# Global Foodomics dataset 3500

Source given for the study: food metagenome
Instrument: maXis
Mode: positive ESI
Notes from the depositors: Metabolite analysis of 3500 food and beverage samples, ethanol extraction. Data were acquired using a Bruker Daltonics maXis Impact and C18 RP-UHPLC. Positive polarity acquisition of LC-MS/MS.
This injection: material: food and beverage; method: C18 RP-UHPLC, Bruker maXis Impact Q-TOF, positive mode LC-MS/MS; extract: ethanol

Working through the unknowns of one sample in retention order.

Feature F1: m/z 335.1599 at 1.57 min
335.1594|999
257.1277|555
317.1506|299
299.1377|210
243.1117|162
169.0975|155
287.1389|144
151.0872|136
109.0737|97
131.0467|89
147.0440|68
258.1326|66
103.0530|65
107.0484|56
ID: Tentative composition C17H23N2O5+.
Peaks: 335.1594: C17H23N2O5+ (precursor); 299.1377: C17H19N2O3+ (loss of 2 H2O); 287.1389: C16H19N2O3+ (loss of CH4O2); 257.1277: C15H17N2O2+ (loss of C2H6O3); 243.1117: C14H15N2O2+ (loss of C3H8O3); 169.0975: C8H13N2O2+ (loss of C9H10O3); 147.0440: C9H7O2+ (loss of C8H16N2O3); 107.0484: C7H7O+; 103.0530: C8H7+

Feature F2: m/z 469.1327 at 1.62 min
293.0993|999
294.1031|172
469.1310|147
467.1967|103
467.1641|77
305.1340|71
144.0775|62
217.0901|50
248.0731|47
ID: Tentative composition C19H26NaO12+.
Peaks: 469.1310: C19H26NaO12+ (precursor); 305.1340: C15H22NaO5+ (loss of C4H4O7)

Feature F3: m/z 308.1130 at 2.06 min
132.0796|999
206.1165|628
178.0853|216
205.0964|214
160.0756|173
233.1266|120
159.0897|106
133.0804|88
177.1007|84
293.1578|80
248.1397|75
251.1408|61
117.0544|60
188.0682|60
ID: Tentative composition C15H18NO6+.
Peaks: 206.1165: C12H16NO2+ (loss of C3H2O4); 188.0682: C11H10NO2+ (loss of C4H8O4); 178.0853: C10H12NO2+ (loss of C5H6O4); 160.0756: C10H10NO+ (loss of C5H8O5); 132.0796: C9H10N+ (loss of C6H8O6); 117.0544: C5H9O3+ (loss of C10H9NO3)

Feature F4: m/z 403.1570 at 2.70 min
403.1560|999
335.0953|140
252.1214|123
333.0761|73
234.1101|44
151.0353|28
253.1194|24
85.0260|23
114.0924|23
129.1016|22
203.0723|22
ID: Neutral losses: C5H8 to 335.0953.

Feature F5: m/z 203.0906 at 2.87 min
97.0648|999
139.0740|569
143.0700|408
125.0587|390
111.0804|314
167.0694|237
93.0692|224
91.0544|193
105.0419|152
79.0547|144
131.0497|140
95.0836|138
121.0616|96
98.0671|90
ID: Tentative composition C9H15O5+.
Peaks: 167.0694: C9H11O3+ (loss of 2 H2O); 143.0700: C7H11O3+ (loss of C2H4O2); 139.0740: C8H11O2+ (loss of CH2O2 + H2O); 125.0587: C7H9O2+ (loss of C2H6O3); 111.0804: C7H11O+ (loss of C2H4O4); 97.0648: C6H9O+ (loss of C3H6O4); 93.0692: C7H9+ (loss of C2H6O5); 91.0544: C7H7+ (loss of C2H8O5); 79.0547: C6H7+ (loss of C3H8O5)

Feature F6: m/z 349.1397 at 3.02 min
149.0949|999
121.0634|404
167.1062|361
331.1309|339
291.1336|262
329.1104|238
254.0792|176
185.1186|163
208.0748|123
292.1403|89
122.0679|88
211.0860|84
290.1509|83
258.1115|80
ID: Tentative composition C17H21N2O6+. This scan alone may not settle the call.
Peaks: 291.1336: C15H19N2O4+ (loss of C2H2O2); 258.1115: C15H16NO3+ (loss of C2H5NO3); 254.0792: C15H12NO3+ (loss of C2H9NO3); 211.0860: C13H11N2O+ (loss of C4H10O5); 208.0748: C14H10NO+ (loss of C3H11NO5); 185.1186: C13H15N+•; 167.1062: C10H15O2+ (loss of C7H6N2O4); 149.0949: C10H13O+; 121.0634: C8H9O+

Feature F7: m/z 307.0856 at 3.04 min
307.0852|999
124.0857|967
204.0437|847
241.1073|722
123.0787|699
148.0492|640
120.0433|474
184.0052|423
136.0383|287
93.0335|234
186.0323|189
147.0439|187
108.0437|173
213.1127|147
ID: [M+H]+ of C13H14N4O3S, probably Cc1cc(C)nc(NS(=O)(=O)c2ccc(NC=O)cc2)n1.
Peaks: 307.0852: C13H15N4O3S+ (precursor); 241.1073: C13H13N4O+ (loss of H2O2S); 213.1127: C12H13N4+ (loss of CH2O3S); 204.0437: C6H10N3O3S+ (loss of C7H5N); 186.0323: C6H8N3O2S+ (loss of C7H7NO); 184.0052: C7H6NO3S+ (loss of C6H9N3); 148.0492: C7H6N3O+ (loss of C6H9NO2S); 147.0439: C9H7O2+ (loss of C4H8N4OS); 136.0383: C7H6NO2+ (loss of C6H9N3OS); 124.0857: C6H10N3+ (loss of C7H5NO3S); 120.0433: C7H6NO+ (loss of C6H9N3O2S); 108.0437: C6H6NO+ (loss of C7H9N3O2S); 93.0335: C6H5O+
Possible structures for C13H14N4O3S [M+H]+ (probability): Cc1cc(C)nc(NS(=O)(=O)c2ccc(NC=O)cc2)n1: 72%; other: 28%

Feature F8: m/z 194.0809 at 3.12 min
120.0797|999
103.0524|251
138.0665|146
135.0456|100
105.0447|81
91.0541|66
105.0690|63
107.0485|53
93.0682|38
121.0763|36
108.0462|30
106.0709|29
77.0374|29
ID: [M+H]+ of C10H11NO3; best candidate, uncertain: N-Formyl-phenylalanine, O=CNC(Cc1ccccc1)C(=O)O.
Peaks: 138.0665: C8H10O2+•; 120.0797: C8H10N+ (loss of C2H2O3); 107.0485: C7H7O+ (loss of C3H5NO2); 105.0690: C8H9+ (loss of C2H3NO3); 103.0524: C8H7+ (loss of C2H5NO3); 91.0541: C7H7+ (loss of C3H5NO3)
Possible structures for C10H11NO3 [M+H]+ (probability): N-Formyl-phenylalanine, O=CNC(Cc1ccccc1)C(=O)O: 65%; (2-formamido-1-phenylethyl) formate, O=CNCC(OC=O)c1ccccc1: 3%; other: 32%
